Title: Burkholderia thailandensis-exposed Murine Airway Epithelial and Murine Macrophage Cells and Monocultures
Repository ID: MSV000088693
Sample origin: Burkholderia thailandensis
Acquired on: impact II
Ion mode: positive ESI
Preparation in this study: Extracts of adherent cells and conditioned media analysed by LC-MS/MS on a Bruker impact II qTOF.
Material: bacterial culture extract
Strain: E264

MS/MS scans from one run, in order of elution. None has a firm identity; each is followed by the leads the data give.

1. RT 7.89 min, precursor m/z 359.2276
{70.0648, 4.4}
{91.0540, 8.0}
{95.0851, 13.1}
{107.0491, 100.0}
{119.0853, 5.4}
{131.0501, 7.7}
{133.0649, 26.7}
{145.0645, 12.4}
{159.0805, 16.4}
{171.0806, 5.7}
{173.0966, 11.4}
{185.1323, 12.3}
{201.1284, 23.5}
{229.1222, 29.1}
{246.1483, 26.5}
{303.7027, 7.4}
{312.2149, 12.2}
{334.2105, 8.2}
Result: Low-mass fragments fit 145.0645 C10H9O+, 119.0853 C9H11+, 107.0491 C7H7O+, 91.0540 C7H7+.

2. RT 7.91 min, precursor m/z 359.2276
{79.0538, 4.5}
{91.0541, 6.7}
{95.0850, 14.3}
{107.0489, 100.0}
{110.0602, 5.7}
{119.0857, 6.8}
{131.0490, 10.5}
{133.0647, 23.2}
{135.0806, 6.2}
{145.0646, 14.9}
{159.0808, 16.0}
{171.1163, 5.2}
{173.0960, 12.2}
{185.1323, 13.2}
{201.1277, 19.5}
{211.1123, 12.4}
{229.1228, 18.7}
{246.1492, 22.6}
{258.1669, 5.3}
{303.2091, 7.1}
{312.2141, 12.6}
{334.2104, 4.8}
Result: Low-mass fragments fit 145.0646 C10H9O+, 135.0806 C9H11O+, 131.0490 C9H7O+, 119.0857 C9H11+, 110.0602 C6H8NO+, 107.0489 C7H7O+, 91.0541 C7H7+.

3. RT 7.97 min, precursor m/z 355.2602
{70.0638, 4.1}
{84.0802, 90.5} = C5H10N+
{97.1011, 5.7} = C7H13+
{125.0592, 9.3} = C7H9O2+
{130.0858, 44.7} = C6H12NO2+
{147.1124, 46.0} = C6H15N2O2+
{209.1531, 12.6} = C13H21O2+
{355.2582, 100.0} = C19H35N2O4+ (precursor)
Result: Ion C19H35N2O4+, likely [M+H]+ of C19H34N2O4; structure open.

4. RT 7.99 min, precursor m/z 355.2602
{84.0801, 100.0} = C5H10N+
{97.1006, 4.1} = C7H13+
{125.0591, 7.9} = C7H9O2+
{130.0858, 44.9} = C6H12NO2+
{147.1123, 43.0} = C6H15N2O2+
{167.1434, 7.6} = C11H19O+
{292.2269, 13.1} = C18H30NO2+
{355.2587, 87.6} = C19H35N2O4+ (precursor)
Result: Ion C19H35N2O4+, likely [M+H]+ of C19H34N2O4; structure open. Class: Carboxylic acids and derivatives.

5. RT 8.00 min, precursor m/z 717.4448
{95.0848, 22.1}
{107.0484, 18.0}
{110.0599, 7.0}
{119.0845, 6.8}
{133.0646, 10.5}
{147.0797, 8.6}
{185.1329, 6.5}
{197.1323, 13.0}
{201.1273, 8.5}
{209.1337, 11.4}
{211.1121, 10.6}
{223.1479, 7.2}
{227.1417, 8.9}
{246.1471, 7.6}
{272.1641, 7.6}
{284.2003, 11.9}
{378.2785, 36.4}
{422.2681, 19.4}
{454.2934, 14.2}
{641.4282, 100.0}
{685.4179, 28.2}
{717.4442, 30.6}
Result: Neutral losses: CH4O to 685.4179. Low-mass fragments fit 133.0646 C9H9O+, 110.0599 C6H8NO+.

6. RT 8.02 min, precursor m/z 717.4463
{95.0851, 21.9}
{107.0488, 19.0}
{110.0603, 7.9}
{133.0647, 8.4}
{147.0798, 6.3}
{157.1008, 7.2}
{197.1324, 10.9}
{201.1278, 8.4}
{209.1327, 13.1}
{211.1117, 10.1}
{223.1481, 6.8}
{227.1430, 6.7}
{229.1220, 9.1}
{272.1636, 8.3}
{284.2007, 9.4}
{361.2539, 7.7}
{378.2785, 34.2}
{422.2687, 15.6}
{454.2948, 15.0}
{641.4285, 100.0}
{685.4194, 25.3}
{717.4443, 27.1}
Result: Neutral losses: CH4O to 685.4194. Low-mass fragments fit 133.0647 C9H9O+, 110.0603 C6H8NO+, 107.0488 C7H7O+.

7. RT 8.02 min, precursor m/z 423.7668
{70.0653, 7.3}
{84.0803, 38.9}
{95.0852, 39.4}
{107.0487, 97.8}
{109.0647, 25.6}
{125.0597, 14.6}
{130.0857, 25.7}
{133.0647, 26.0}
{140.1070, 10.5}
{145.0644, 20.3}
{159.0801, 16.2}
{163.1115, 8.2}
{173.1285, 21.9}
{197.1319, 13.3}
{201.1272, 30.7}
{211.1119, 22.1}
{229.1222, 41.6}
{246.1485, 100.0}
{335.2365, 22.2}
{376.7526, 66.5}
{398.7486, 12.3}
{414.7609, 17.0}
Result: Low-mass fragments fit 173.1285 C8H17N2O2+, 163.1115 C11H15O+, 140.1070 C8H14NO+, 133.0647 C9H9O+, 125.0597 C7H9O2+, 109.0647 C7H9O+, 95.0852 C7H11+, 70.0653 C4H8N+.

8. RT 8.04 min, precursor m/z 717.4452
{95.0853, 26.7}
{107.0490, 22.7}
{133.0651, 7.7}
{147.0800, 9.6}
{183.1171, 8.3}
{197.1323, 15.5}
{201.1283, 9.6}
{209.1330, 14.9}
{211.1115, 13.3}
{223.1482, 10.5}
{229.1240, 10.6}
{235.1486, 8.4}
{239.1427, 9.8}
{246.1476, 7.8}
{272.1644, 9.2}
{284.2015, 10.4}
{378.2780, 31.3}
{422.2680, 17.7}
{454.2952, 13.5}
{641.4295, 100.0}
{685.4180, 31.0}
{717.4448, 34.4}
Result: Neutral losses: CH4O to 685.4180. Low-mass fragments fit 107.0490 C7H7O+, 95.0853 C7H11+.

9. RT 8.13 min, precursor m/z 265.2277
{84.0437, 42.0} = C4H6NO+
{108.0805, 5.1} = C7H10N+
{120.0807, 46.0} = C8H10N+
{136.0756, 8.5} = C8H10NO+
{150.0907, 53.2} = C9H12NO+
{166.0863, 23.3}
{182.1909, 13.1} = C12H24N+
{248.2007, 100.0} = C16H26NO+
{265.2276, 63.1} = C16H29N2O+ (precursor)
Result: Best ion formula, uncertain: C16H29N2O+.

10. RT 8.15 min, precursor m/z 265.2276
{84.0437, 43.2} = C4H6NO+
{95.0846, 5.2}
{108.0810, 5.5} = C7H10N+
{120.0807, 52.7} = C8H10N+
{136.0750, 8.2} = C8H10NO+
{150.0910, 48.0} = C9H12NO+
{166.0861, 29.4}
{182.1906, 8.5} = C12H24N+
{220.1694, 7.0} = C14H22NO+
{248.2009, 100.0} = C16H26NO+
{265.2271, 50.2} = C16H29N2O+ (precursor)
Result: Best ion formula, uncertain: C16H29N2O+.

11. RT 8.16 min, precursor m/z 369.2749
{84.0802, 7.1} = C5H10N+
{97.0646, 15.6} = C6H9O+
{113.0598, 17.8} = C6H9O2+
{125.0595, 100.0} = C7H9O2+
{163.1488, 5.1} = C12H19+
{223.1695, 23.5} = C14H23O2+
{351.2632, 9.2}
{369.2740, 90.6} = C20H37N2O4+ (precursor)
Result: Ion C20H37N2O4+, likely [M+H]+ of C20H36N2O4; structure open.

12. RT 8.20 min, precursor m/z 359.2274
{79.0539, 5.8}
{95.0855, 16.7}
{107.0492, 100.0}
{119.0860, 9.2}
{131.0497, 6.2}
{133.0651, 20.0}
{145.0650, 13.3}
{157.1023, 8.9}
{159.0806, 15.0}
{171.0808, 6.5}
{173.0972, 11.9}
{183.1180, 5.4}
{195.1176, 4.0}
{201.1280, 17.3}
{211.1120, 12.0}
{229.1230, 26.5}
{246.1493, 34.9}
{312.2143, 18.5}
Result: Low-mass fragments fit 119.0860 C9H11+, 107.0492 C7H7O+, 95.0855 C7H11+, 79.0539 C6H7+.

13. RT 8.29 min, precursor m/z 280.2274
{100.0754, 5.8} = C5H10NO+
{149.0832, 29.6} = C9H11NO+•
{262.2168, 54.0} = C17H28NO+
{280.2272, 100.0} = C17H30NO2+ (precursor)
Result: Ion C17H30NO2+, likely [M+H]+ of C17H29NO2; structure open.

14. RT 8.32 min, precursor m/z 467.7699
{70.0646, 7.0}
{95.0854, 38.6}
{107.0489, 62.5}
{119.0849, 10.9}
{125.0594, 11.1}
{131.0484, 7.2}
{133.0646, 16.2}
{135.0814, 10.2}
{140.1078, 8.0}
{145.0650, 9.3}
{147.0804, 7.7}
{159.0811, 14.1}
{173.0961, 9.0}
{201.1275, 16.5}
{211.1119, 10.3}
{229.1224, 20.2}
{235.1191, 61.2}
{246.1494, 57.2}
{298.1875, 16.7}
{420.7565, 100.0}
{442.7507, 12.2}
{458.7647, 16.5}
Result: Low-mass fragments fit 133.0646 C9H9O+, 125.0594 C7H9O2+, 107.0489 C7H7O+, 95.0854 C7H11+.

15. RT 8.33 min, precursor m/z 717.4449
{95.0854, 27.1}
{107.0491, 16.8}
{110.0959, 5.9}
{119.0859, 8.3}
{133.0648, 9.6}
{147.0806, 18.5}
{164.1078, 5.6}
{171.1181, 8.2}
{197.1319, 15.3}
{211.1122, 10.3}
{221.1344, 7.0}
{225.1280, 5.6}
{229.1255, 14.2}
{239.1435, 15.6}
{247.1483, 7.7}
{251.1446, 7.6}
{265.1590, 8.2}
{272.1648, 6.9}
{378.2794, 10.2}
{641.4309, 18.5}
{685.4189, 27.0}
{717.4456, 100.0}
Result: Neutral losses: CH4O to 685.4189. Low-mass fragments fit 119.0859 C9H11+, 107.0491 C7H7O+, 95.0854 C7H11+.

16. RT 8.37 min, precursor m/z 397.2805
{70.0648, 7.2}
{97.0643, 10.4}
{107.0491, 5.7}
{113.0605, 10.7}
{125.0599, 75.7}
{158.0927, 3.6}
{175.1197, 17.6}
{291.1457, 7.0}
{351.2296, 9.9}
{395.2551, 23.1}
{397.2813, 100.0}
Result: Low-mass fragments fit 125.0599 C7H9O2+, 107.0491 C7H7O+, 70.0648 C4H8N+.

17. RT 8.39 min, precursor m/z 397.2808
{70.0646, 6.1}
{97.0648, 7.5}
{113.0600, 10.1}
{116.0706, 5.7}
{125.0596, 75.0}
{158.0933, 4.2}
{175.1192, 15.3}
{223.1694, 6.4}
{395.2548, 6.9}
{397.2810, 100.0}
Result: Formula candidates: C20H37N4O4+, score 0.60. Top candidate: [M+H]+ of C20H36N4O4. Under C20H37N4O4+: fragment formulas: 223.1694 C14H23O2+, 175.1192 C6H15N4O2+, 158.0933 C6H12N3O2+, 125.0596 C7H9O2+, 116.0706 C5H10NO2+, 113.0600 C6H9O2+, 97.0648 C6H9O+, 70.0646 C4H8N+.

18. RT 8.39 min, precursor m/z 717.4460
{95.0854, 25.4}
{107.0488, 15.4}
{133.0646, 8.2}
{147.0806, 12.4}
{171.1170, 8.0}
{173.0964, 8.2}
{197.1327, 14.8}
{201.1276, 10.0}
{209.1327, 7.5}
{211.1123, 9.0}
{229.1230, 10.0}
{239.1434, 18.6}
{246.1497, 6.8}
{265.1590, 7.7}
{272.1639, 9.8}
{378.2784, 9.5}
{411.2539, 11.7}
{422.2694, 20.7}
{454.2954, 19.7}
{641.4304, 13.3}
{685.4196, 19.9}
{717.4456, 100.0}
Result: Neutral losses: CH4O to 685.4196. Low-mass fragments fit 171.1170 C13H15+, 133.0646 C9H9O+, 107.0488 C7H7O+, 95.0854 C7H11+.

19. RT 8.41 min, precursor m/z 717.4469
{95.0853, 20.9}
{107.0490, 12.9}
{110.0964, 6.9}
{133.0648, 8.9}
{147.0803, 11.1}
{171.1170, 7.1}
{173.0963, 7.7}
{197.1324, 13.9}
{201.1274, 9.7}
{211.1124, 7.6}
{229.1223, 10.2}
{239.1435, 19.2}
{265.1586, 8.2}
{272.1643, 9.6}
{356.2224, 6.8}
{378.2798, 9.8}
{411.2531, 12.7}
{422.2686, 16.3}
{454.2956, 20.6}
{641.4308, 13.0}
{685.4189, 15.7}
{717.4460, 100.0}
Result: Low-mass fragments fit 171.1170 C13H15+, 147.0803 C10H11O+, 110.0964 C7H12N+, 107.0490 C7H7O+, 95.0853 C7H11+.

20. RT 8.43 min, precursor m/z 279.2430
{121.0758, 2.6} = C7H9N2+
{134.0601, 4.4} = C8H8NO+
{135.0919, 5.1} = C8H11N2+
{136.0995, 3.9} = C8H12N2+•
{148.0994, 22.5} = C9H12N2+•
{149.1061, 8.6}
{162.0910, 4.6}
{165.1025, 6.6} = C9H13N2O+
{166.1100, 14.7} = C9H14N2O+•
{176.1069, 1.8}
{192.1024, 2.3}
{260.2014, 5.3}
{261.2328, 35.0} = C17H29N2+
{279.2436, 100.0} = C17H31N2O+ (precursor)
Result: Best ion formula, uncertain: C17H31N2O+. This scan alone may not settle the call.

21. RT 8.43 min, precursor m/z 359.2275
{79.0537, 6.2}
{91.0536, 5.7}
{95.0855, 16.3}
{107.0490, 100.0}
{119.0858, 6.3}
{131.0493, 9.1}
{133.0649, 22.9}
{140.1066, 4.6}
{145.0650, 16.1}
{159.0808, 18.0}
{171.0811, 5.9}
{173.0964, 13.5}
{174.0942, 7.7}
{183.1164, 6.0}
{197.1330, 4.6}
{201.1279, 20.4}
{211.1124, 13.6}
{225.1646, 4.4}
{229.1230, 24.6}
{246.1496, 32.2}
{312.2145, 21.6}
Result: Low-mass fragments fit 119.0858 C9H11+, 107.0490 C7H7O+, 95.0855 C7H11+.

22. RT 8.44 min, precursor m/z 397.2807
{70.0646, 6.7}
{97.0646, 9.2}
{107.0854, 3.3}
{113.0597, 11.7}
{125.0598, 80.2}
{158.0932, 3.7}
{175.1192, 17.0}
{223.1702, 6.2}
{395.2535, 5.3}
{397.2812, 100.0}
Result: Formula candidates: C20H37N4O4+, score 0.61. Top candidate: [M+H]+ of C20H36N4O4. Under C20H37N4O4+: assigned ions: 223.1702 C14H23O2+, 175.1192 C6H15N4O2+, 158.0932 C6H12N3O2+, 125.0598 C7H9O2+, 113.0597 C6H9O2+, 107.0854 C8H11+, 97.0646 C6H9O+, 70.0646 C4H8N+.
